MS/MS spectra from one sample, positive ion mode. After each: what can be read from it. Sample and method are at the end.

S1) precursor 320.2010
High [above 40% of base peak]: 320.2011 [C22H26NO+ precursor]
Mid [10-40%]: 291.1615 [C20H21NO+•]
Low [below 10%]: 74.0968 [C4H12N+], 256.1331, 258.1484, 272.2577, 276.1587, 292.1645, 302.1538, 305.1768 [C21H23NO+•]
What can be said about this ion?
Best ion formula, uncertain: C22H26NO+. This ion alone may not settle the call. It comes off at 2.8 min.

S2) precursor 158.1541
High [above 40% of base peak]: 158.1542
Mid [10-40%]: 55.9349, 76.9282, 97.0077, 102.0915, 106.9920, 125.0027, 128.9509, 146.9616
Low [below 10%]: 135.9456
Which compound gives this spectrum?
C9H20NO+; most likely C9H19NO as [M+H]+. No structure assigned. Some main peaks are unassigned, so the spectrum may be mixed. It comes off at 2.8 min.

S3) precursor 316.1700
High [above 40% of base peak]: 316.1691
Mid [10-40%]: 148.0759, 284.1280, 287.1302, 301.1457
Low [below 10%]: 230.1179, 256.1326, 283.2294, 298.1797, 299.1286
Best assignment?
Not annotated. It comes off at 2.8 min.

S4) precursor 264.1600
High [above 40% of base peak]: 222.1493 [C13H20NO2+ (C2H2O lost)], 246.1279
Mid [10-40%]: 136.1122 [C9H14N+ (C6H8O3 lost)], 150.1282 [C10H16N+ (C5H6O3 lost)], 162.0916 [C10H12NO+ (C5H10O2 lost)], 174.1280 [C12H16N+ (C3H6O3 lost)], 178.1228 [C11H16NO+ (C4H6O2 lost)], 192.1384 [C12H18NO+ (C3H4O2 lost)], 194.1177 [C11H16NO2+ (C4H6O lost)], 208.1335 [C12H18NO2+ (C3H4O lost)]
Which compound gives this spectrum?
Best ion formula, uncertain: C15H22NO3+. It comes off at 2.9 min.

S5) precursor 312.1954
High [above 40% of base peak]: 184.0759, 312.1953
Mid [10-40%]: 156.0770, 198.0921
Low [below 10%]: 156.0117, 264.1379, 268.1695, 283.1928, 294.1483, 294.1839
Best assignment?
Ranked ion formulas (unconfirmed): C20H26NO2+, score 0.91. Top candidate: [M+H]+ of C20H25NO2. Assuming C20H26NO2+: peaks explained: 268.1695 C18H22NO+, 264.1379 C18H18NO+, 198.0921 C13H12NO+, 184.0759 C12H10NO+. It comes off at 2.9 min.

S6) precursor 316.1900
High [above 40% of base peak]: 134.0602 [C8H8NO+ (C11H18O2 lost)], 148.0758 [C9H10NO+ (C10H16O2 lost)], 301.1460
Mid [10-40%]: 122.0965 [C8H12N+ (C11H14O3 lost)], 162.0914 [C10H12NO+ (C9H14O2 lost)], 270.1845 [C18H24NO+ (CH2O2 lost)], 280.1687 [C19H22NO+ (2 H2O lost)], 284.1274, 287.1302, 298.1794 [C19H24NO2+ (H2O lost)]
Annotation?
C19H26NO3+; most likely C19H25NO3 as [M+H]+. No structure assigned. It comes off at 2.9 min.

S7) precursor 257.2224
High [above 40% of base peak]: 240.1961 [C14H26NO2+ (NH3 lost)]
Mid [10-40%]: 194.1906 [C13H24N+ (CH5NO2 lost)], 200.1072, 201.1107, 214.1229, 215.1265, 216.1391
Low [below 10%]: 95.0856 [C7H11+ (C7H18N2O2 lost)], 158.0968, 172.1121
What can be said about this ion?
Best ion formula, uncertain: C14H29N2O2+. It comes off at 2.9 min.

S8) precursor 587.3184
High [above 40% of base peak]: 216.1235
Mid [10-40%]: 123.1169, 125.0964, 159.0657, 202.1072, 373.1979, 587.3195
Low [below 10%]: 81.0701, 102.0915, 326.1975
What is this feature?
Low-mass fragments fit 125.0964 C8H13O+, 123.1169 C9H15+, 102.0915 C5H12NO+, 81.0701 C6H9+. Ranked ion formulas (unconfirmed): C28H47N2O11+, score 0.29. It comes off at 2.9 min.

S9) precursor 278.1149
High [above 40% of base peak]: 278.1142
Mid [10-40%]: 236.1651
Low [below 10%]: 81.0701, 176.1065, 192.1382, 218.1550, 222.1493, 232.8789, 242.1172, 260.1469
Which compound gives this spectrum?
Ion formula C16H17NNaO2+; adduct and structure open. This ion alone may not settle the call. It comes off at 2.9 min.

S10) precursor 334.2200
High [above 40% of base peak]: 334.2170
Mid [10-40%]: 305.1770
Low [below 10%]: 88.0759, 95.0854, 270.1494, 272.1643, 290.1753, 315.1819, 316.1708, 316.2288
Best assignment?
Low-mass fragments fit 95.0854 C7H11+, 88.0759 C4H10NO+. It comes off at 3.0 min.

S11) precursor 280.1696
High [above 40% of base peak]: 262.1587 [C19H20N+ (H2O lost)], 280.1687 [C19H22NO+ precursor]
Mid [10-40%]: 235.1150, 261.1467
Low [below 10%]: 222.0919 [C15H12NO+ (C4H10 lost)], 234.1279, 237.1684, 262.1231, 263.1621, 265.1092
Which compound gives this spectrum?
Best ion formula, uncertain: C19H22NO+. It comes off at 3.0 min.

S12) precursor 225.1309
High [above 40% of base peak]: 225.1309 [C13H21OS+ precursor]
Mid [10-40%]: 81.0701 [C6H9+ (C7H12OS lost)], 163.1482 [C12H19+ (CH2OS lost)], 180.1748
Low [below 10%]: 69.0703 [C5H9+ (C8H12OS lost)], 83.0857 [C6H11+ (C7H10OS lost)], 95.0855 [C7H11+ (C6H10OS lost)], 97.1013 [C7H13+ (C6H8OS lost)], 107.0855 [C8H11+ (C5H10OS lost)], 121.1012 [C9H13+ (C4H8OS lost)]
What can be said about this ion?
Best ion formula, uncertain: C13H21OS+. This scan alone may not settle the call. It comes off at 3.0 min.

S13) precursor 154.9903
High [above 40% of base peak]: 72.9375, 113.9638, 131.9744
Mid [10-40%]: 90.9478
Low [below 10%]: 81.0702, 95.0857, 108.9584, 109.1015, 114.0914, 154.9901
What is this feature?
Likely inorganic or metal-containing ion. It comes off at 3.0 min.

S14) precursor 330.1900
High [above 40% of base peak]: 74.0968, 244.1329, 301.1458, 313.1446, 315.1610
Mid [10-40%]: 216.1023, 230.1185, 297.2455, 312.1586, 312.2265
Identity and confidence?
Low-mass fragments fit 74.0968 C4H12N+. It comes off at 3.0 min.

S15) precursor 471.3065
High [above 40% of base peak]: 202.1076 [C9H16NO4+], 371.2184 [C18H31N2O6+ (C6H12O lost)], 471.3075 [C24H43N2O7+ precursor]
Mid [10-40%]: 84.0446 [C4H6NO+], 123.1169 [C9H15+], 162.0763 [C6H12NO4+], 302.1958 [C15H28NO5+ (C9H15NO2 lost)], 324.2166 [C18H30NO4+ (C6H13NO3 lost)], 331.1870 [C15H27N2O6+ (C9H16O lost)]
Low [below 10%]: 89.0598
Annotation?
Best ion formula, uncertain: C24H43N2O7+. It comes off at 3.0 min.

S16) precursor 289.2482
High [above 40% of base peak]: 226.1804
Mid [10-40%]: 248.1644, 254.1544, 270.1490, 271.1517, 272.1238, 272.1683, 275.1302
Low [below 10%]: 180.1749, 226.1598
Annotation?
Best ion formula, uncertain: C15H33N2O3+. This scan alone may not settle the call. It comes off at 3.0 min.

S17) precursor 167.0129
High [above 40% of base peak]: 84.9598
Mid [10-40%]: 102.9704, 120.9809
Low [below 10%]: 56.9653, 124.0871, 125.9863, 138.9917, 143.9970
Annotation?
Likely inorganic or metal-containing ion. It comes off at 3.0 min.

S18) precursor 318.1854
High [above 40% of base peak]: 289.1459 [C20H19NO+•], 318.1854 [C22H24NO+ precursor]
Mid [10-40%]: 303.1615 [C21H21NO+•]
Low [below 10%]: 254.1543 [C17H20NO+ (C5H4 lost)], 272.1649, 274.1219, 275.1305, 276.1596, 285.2456, 290.1494
What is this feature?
C22H24NO+; most likely C22H23NO as [M+H]+. No structure assigned. It comes off at 3.1 min.

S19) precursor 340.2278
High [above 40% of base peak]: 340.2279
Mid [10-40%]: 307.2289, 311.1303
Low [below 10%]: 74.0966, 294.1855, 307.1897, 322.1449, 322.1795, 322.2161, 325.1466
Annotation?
Best ion formula, uncertain: C22H30NO2+. This scan alone may not settle the call. It comes off at 3.1 min.

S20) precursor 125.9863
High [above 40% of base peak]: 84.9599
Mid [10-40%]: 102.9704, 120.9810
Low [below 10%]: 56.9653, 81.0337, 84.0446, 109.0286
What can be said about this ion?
Reads as calcium adduct ion (CaC3H4NO2+). It comes off at 3.1 min.

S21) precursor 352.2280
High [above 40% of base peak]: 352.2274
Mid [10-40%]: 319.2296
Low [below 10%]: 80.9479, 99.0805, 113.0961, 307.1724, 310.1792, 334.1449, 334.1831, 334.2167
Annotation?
Best ion formula, uncertain: C23H30NO2+. It comes off at 3.1 min.

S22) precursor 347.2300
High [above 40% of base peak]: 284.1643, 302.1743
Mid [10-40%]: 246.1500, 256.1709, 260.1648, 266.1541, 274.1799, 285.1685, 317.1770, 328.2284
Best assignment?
Not annotated. It comes off at 3.1 min.

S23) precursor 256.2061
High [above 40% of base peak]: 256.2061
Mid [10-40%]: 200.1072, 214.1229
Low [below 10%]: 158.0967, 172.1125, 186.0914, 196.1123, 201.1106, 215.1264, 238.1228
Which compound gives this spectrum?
Low-mass fragments fit 172.1125 C12H14N+, 158.0967 C11H12N+. It comes off at 3.1 min.

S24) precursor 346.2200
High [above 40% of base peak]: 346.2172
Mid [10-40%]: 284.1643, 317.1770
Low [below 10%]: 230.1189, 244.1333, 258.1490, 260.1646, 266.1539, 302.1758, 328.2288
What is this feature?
Unknown. It comes off at 3.1 min.

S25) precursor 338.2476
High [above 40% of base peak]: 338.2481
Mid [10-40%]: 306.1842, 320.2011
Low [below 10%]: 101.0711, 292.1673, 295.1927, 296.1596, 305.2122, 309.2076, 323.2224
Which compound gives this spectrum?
Low-mass fragments fit 101.0711 C4H9N2O+. It comes off at 3.1 min.

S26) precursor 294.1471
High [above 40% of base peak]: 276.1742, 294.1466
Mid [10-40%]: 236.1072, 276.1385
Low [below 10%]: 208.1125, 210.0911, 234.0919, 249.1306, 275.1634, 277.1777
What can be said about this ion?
Best ion formula, uncertain: C17H21NNaO2+. This ion alone may not settle the call. It comes off at 3.1 min.

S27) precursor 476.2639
High [above 40% of base peak]: 119.0857 [C9H11+], 135.0804 [C9H11O+]
Mid [10-40%]: 107.0855 [C8H11+], 151.0754 [C9H11O2+]
Low [below 10%]: 69.0340 [C4H5O+], 89.0599, 111.0445, 129.0549 [C6H9O3+], 133.0649 [C9H9O+], 431.2068 [C24H31O7+ (C2H7N lost)]
Annotation?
Best ion formula, uncertain: C26H38NO7+. It comes off at 3.1 min.

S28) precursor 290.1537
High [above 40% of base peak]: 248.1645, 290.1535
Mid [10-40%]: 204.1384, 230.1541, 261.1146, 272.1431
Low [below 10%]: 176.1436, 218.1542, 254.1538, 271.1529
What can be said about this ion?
Best ion formula, uncertain: C20H20NO+. It comes off at 3.1 min.

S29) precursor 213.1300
High [above 40% of base peak]: 213.1310 [C12H21OS+ precursor]
Mid [10-40%]: 163.1482 [C12H19+ (H2OS lost)]
Low [below 10%]: 62.9903 [CH3OS+ (C11H18 lost)], 81.0700 [C6H9+ (C6H12OS lost)], 95.0855 [C7H11+ (C5H10OS lost)], 107.0855 [C8H11+ (C4H10OS lost)], 121.1013 [C9H13+ (C3H8OS lost)], 149.9405, 170.0542, 172.1121
Identity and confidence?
Best ion formula, uncertain: C12H21OS+. This scan alone may not settle the call. It comes off at 3.1 min.

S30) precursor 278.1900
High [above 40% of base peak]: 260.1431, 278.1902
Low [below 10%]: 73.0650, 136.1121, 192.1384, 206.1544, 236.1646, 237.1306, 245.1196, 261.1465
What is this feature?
Ion formula C20H24N+; adduct and structure open. This scan alone may not settle the call. It comes off at 3.2 min.

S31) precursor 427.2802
High [above 40% of base peak]: 58.0656 [C3H8N+], 427.2820 [C22H39N2O6+ precursor]
Mid [10-40%]: 81.0700 [C6H9+], 123.1169 [C9H15+], 140.1431 [C9H18N+], 201.0907 [C13H13O2+], 258.1697 [C13H24NO4+ (C9H15NO2 lost)], 380.2779
Low [below 10%]: 84.0810 [C5H10N+], 257.1541
Annotation?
C22H39N2O6+; most likely C22H38N2O6 as [M+H]+. No structure assigned. It comes off at 3.2 min.

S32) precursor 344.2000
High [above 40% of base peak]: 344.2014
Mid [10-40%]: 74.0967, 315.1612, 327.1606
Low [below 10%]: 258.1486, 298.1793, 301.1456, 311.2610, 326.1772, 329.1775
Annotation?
Low-mass fragments fit 74.0967 C4H12N+. Ranked ion formulas (unconfirmed): C24H26NO+, score 0.50. It comes off at 3.2 min.

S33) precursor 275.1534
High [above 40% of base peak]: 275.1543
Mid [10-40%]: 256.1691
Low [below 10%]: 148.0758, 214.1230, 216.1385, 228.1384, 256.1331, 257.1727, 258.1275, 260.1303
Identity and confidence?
Neutral losses: NH3 to 258.1275. It comes off at 3.2 min.

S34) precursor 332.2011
High [above 40% of base peak]: 332.2008 [C23H26NO+ precursor]
Mid [10-40%]: 289.1459 [C20H19NO+•], 303.1613 [C21H21NO+•]
Low [below 10%]: 74.0967 [C4H12N+], 268.1695 [C18H22NO+ (C5H4 lost)], 275.1306 [C19H17NO+•], 286.1798, 292.1302, 304.1641, 317.1768 [C22H23NO+•]
Annotation?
C23H26NO+; most likely C23H25NO as [M+H]+. No structure assigned. It comes off at 3.2 min.

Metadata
Source given for the study: environmental samples
MS platform: Q Exactive
Preparation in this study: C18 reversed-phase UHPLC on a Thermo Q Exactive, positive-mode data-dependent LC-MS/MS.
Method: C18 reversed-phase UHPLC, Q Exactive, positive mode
Project: EMP 500 Metabolomics
Tags: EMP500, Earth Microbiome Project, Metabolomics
